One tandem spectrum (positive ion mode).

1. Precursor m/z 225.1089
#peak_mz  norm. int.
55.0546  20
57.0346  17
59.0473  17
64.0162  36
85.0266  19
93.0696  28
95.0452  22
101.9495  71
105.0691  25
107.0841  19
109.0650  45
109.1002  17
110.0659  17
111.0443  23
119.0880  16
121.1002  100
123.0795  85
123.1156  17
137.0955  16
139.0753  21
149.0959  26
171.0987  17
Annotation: Small ions: 109.1002 C8H13+, 55.0546 C4H7+. Observed at 11.6 min.

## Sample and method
Species named by the depositors: Homo sapiens
Instrument: 6545 Q-TOF LC/MS
Data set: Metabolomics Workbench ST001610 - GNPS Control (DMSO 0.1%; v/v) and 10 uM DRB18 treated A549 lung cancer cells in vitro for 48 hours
